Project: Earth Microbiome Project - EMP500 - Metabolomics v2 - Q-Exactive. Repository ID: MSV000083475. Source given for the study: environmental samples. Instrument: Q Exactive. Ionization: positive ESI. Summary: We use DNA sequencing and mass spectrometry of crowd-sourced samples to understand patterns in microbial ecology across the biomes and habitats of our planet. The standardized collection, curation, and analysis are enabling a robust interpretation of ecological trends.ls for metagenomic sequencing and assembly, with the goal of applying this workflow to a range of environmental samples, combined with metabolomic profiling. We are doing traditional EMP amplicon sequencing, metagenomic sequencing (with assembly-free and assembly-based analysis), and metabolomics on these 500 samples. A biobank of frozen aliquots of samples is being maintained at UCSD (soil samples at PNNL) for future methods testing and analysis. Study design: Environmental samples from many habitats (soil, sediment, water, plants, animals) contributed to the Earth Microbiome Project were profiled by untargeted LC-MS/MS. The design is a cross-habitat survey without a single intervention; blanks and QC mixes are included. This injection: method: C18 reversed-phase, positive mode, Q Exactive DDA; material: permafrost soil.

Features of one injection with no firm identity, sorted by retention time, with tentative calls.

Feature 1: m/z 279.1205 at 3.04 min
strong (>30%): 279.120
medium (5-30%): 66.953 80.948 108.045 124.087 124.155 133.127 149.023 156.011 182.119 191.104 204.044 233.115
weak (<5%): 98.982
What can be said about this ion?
Ion formula probably C13H20NaO5+. This ion alone may not settle the call.

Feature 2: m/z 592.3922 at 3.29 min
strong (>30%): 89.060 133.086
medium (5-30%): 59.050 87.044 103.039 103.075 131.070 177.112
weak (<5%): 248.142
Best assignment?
Ion C26H58NO13+, likely [M+NH4]+ of C26H54O13; structure open. Class: Organooxygen compounds.
Peaks:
  59.050: C3H7O+
  87.044: C4H7O2+
  89.060: C4H9O2+
  103.039: C4H7O3+
  103.075: C5H11O2+
  131.070: C6H11O3+
  133.086: C6H13O3+
  177.112: C8H17O4+
Ranked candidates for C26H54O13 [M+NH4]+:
  0.16 CCOCCOCCOCCOCCOCCOCCOCCOCCOCCOCCOCCOCCO
  0.09 OCCOCCOCCOCCOCCOCCCCOCCOCCOCCOCCOCCOCCO
  0.75 not listed

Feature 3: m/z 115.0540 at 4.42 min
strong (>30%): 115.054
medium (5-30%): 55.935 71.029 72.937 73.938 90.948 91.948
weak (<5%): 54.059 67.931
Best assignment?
Reads as inorganic or metal-containing ion. This scan alone may not settle the call.

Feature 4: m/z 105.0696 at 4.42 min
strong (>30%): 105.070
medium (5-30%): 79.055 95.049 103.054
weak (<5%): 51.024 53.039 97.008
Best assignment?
Composition C8H9+; not identified further.

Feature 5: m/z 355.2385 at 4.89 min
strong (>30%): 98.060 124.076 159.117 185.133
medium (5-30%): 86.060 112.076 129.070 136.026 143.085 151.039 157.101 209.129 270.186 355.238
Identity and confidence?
Ion formula probably C22H31N2O2+.
Peaks:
  86.060: C4H8NO+
  98.060: C5H8NO+
  112.076: C6H10NO+
  124.076: C7H10NO+
  129.070: C10H9+
  143.085: C11H11+
  157.101: C12H13+
  159.117: C12H15+
  185.133: C14H17+
  209.129: C11H17N2O2+
  270.186: C18H24NO+ (loss of C4H7NO)
  355.238: C22H31N2O2+ precursor

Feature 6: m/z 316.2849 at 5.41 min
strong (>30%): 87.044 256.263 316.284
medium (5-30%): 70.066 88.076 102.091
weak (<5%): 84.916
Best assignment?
[M+H]+ of C18H37NO3; a weak lead is 2-[dodecyl(2-hydroxyethyl)amino]ethyl acetate, CCCCCCCCCCCCN(CCO)CCOC(C)=O or something close to it.
Peaks:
  70.066: C4H8N+
  87.044: C4H7O2+
  88.076: C4H10NO+
  102.091: C5H12NO+
  256.263: C16H34NO+ (loss of C2H4O2)
  316.284: C18H38NO3+ precursor
Ranked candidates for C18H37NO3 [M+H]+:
  0.35 2-[dodecyl(2-hydroxyethyl)amino]ethyl acetate, CCCCCCCCCCCCN(CCO)CCOC(C)=O
  0.65 not listed

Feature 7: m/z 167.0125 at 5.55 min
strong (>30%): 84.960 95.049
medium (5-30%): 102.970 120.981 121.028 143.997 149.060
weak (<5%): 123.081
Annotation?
Reads as inorganic or metal-containing ion.

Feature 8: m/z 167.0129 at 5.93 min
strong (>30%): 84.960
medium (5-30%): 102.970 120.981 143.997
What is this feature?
Reads as inorganic or metal-containing ion.

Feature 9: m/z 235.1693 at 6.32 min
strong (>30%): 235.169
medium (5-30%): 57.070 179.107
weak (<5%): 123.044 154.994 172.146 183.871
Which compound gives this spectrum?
Likely 3,5-Ditert-butyl-4-hydroxybenzaldehyde, CC(C)(C)c1cc(C=O)cc(C(C)(C)C)c1O (C15H22O2, [M+H]+).
Peaks:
  57.070: C4H9+ from *C(C)(C)C
  123.044: C7H7O2+
  179.107: C11H15O2+ from *c1cc(C=O)cc(C(C)(C)C)c1O
  235.169: C15H23O2+ precursor
Ranked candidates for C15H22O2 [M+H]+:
  0.88 3,5-Ditert-butyl-4-hydroxybenzaldehyde, CC(C)(C)c1cc(C=O)cc(C(C)(C)C)c1O
  0.06 3,5-Di-tert-butylsalicylaldehyde, CC(C)(C)c1cc(C=O)c(O)c(C(C)(C)C)c1
  0.06 not listed

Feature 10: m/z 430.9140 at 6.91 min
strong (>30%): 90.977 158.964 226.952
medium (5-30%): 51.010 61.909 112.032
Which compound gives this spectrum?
Probably not a sample metabolite as such: salt cluster ion, C6H6O12Na7+.

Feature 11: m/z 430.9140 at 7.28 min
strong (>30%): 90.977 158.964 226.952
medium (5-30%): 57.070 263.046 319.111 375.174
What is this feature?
Probably not a sample metabolite as such: salt cluster ion, C6H6O12Na7+.

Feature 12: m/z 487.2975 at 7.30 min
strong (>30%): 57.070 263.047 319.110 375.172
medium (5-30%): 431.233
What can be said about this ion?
Tentatively CC(C)(C)c1cc2c(c(C(C)(C)C)c1)OP(=O)(O)Oc1c(cc(C(C)(C)C)cc1C(C)(C)C)C2 (C29H43O4P, [M+H]+). Class: Organic phosphoric acids and derivatives.
Peaks:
  57.070: C4H9+
  263.047: C13H12O4P+
  319.110: C17H20O4P+
  375.172: C21H28O4P+
  431.233: C25H36O4P+ (loss of C4H8)
Ranked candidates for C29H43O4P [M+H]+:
  0.53 CC(C)(C)c1cc2c(c(C(C)(C)C)c1)OP(=O)(O)Oc1c(cc(C(C)(C)C)cc1C(C)(C)C)C2
  0.04 CC(C)(C)c1ccc2c(C(C)(C)C)c1Cc1c(C(C)(C)C)ccc(c1C(C)(C)C)OP(=O)(O)O2
  0.04 COP1(=O)Oc2c(cc(C(C)(C)C)cc2C(C)(C)C)-c2cc(C(C)(C)C)cc(C(C)(C)C)c2O1
  0.04 CC(C)(C)c1cc2c(c(C(C)(C)C)c1)Cc1c(cc(C(C)(C)C)cc1C(C)(C)C)OP(=O)(O)O2
  0.35 not listed

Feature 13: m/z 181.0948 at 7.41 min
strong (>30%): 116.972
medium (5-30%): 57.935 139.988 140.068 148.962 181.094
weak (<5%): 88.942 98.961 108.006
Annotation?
Ion formula probably C7H14N2NaO2+. Some main peaks are unassigned, so the spectrum may be mixed.

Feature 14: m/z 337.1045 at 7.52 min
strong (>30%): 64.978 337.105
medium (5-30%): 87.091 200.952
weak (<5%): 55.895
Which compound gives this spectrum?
Ion formula probably C18H18NaO5+. This scan alone may not settle the call. Some main peaks are unassigned, so the spectrum may be mixed.

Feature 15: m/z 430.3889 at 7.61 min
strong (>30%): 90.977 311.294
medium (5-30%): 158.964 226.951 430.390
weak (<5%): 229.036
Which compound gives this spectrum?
[M]+ of C25H52NO4; a weak lead is bis(2-hydroxyethyl)-methyl-(2-octadecanoyloxyethyl)azanium, CCCCCCCCCCCCCCCCCC(=O)OCC[N+](C)(CCO)CCO or something close to it. This scan alone may not settle the call.
Peaks:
  311.294: C20H39O2+
  430.390: C25H52NO4+ precursor
Ranked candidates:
  0.56 bis(2-hydroxyethyl)-methyl-(2-octadecanoyloxyethyl)azanium, CCCCCCCCCCCCCCCCCC(=O)OCC[N+](C)(CCO)CCO as [M]+
  0.03 2-(2-prop-2-enoxyethoxy)ethyl octadecanoate, C=CCOCCOCCOC(=O)CCCCCCCCCCCCCCCCC as [M+NH4]+
  0.03 2-[2-[2-(methylamino)ethoxy]ethoxy]ethyl octadecanoate, CCCCCCCCCCCCCCCCCC(=O)OCCOCCOCCNC as [M+H]+
  0.38 not listed

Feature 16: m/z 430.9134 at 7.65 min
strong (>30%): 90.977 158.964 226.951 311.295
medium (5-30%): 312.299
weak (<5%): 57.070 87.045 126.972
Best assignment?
Probably not a sample metabolite as such: salt cluster ion, C6H6O12Na7+.

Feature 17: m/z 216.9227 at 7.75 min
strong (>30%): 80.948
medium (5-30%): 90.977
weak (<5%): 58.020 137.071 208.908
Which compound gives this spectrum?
Reads as inorganic or metal-containing ion.

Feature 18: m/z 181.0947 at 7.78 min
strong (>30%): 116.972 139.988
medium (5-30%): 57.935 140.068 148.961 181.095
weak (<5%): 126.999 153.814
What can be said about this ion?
Ion formula probably C7H14N2NaO2+. Some main peaks are unassigned, so the spectrum may be mixed.

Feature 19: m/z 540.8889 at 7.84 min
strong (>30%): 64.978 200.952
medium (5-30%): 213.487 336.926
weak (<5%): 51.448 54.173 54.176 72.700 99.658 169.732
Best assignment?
Reads as inorganic or metal-containing ion.

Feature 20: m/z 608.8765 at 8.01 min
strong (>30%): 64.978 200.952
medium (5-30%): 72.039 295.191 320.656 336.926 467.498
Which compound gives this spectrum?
Reads as inorganic or metal-containing ion.

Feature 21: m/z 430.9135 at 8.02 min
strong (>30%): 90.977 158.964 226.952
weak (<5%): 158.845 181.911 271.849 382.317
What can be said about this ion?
Probably not a sample metabolite as such: salt cluster ion, C6H6O12Na7+.

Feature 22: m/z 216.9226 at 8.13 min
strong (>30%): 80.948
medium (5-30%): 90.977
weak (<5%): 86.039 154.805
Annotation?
Reads as inorganic or metal-containing ion.

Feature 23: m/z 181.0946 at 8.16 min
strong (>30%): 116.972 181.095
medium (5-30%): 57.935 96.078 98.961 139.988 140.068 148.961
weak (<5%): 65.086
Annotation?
Ion formula probably C7H14N2NaO2+. Some main peaks are unassigned, so the spectrum may be mixed.

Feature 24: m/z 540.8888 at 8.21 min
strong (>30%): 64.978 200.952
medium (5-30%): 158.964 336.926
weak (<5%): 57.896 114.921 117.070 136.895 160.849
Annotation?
Reads as inorganic or metal-containing ion.

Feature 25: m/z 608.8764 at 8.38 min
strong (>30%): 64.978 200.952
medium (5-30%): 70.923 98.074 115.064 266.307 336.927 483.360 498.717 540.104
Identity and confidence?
Reads as inorganic or metal-containing ion.

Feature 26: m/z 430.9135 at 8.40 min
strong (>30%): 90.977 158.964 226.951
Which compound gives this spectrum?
Probably not a sample metabolite as such: salt cluster ion, C6H6O12Na7+.

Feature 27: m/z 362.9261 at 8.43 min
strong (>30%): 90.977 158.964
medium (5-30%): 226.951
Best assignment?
Probably not a sample metabolite as such: salt cluster ion, C5H5O10Na6+.

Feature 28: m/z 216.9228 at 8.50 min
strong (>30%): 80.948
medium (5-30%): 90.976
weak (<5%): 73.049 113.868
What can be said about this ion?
Reads as inorganic or metal-containing ion.

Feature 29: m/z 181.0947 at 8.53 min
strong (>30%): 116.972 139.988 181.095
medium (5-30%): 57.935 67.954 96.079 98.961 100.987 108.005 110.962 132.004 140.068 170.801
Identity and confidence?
Ion formula probably C7H14N2NaO2+. Some main peaks are unassigned, so the spectrum may be mixed.
